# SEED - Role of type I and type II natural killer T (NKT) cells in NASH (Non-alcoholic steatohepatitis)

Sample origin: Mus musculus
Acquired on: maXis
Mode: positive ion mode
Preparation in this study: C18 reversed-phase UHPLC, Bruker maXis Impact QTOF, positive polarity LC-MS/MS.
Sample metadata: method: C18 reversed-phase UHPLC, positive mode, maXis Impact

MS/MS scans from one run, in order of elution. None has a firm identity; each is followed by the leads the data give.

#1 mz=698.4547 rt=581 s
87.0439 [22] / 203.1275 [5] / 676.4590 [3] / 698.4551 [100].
Reads as siloxane background ion. This scan alone may not settle the call.

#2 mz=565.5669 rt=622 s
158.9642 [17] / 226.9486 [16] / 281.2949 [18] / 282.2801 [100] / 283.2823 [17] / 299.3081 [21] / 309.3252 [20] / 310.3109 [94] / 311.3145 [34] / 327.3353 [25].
[M+H]+ of C36H72N2O2; probably N-[2-(hexadecanoylamino)ethyl]octadecanamide, CCCCCCCCCCCCCCCCCC(=O)NCCNC(=O)CCCCCCCCCCCCCCC or a near isomer.
Chance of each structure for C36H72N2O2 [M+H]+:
- 0.72 N-[2-(hexadecanoylamino)ethyl]octadecanamide, CCCCCCCCCCCCCCCCCC(=O)NCCNC(=O)CCCCCCCCCCCCCCC
- 0.28 none of these
Peak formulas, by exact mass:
- 281.2949: C18H37N2+
- 282.2801: C18H36NO+
- 299.3081: C18H39N2O+
- 309.3252: C20H41N2+
- 310.3109: C20H40NO+
- 327.3353: C20H43N2O+

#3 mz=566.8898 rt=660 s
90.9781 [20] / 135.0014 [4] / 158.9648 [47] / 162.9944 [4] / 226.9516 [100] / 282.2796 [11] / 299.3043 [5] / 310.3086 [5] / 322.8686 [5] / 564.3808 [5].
Probably not a sample metabolite as such: salt cluster ion, C8O8F12Na5+.

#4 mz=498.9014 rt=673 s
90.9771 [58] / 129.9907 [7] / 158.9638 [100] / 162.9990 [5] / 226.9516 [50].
Probably not a sample metabolite as such: salt cluster ion, C7H3O10F6Na6+.

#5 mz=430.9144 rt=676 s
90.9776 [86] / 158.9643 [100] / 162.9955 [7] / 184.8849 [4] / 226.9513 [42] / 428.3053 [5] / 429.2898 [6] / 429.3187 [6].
Probably not a sample metabolite as such: salt cluster ion, C6H6O12Na7+.

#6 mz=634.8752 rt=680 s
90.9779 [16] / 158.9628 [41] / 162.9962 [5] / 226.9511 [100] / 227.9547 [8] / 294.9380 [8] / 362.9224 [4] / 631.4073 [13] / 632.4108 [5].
Reads as inorganic or metal-containing ion.

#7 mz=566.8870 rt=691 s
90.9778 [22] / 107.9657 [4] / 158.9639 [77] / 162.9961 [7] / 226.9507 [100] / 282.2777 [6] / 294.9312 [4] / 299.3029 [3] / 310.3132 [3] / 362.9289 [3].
Reads as inorganic or metal-containing ion.

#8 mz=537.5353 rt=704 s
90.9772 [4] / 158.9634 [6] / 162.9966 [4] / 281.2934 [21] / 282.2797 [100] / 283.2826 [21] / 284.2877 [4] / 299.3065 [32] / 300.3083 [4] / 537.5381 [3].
[M+H]+ of C34H68N2O2; a weak lead is N-[2-(hexadecanoylamino)ethyl]hexadecanamide, CCCCCCCCCCCCCCCC(=O)NCCNC(=O)CCCCCCCCCCCCCCC or something close to it. Likely class: Fatty Acyls. This scan alone may not settle the call.
Chance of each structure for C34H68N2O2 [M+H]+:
- 0.60 N-[2-(hexadecanoylamino)ethyl]hexadecanamide, CCCCCCCCCCCCCCCC(=O)NCCNC(=O)CCCCCCCCCCCCCCC
- 0.40 none of these
Peak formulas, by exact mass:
- 282.2797: C18H36NO+
- 299.3065: C18H39N2O+
- 537.5381: C34H69N2O2+ precursor
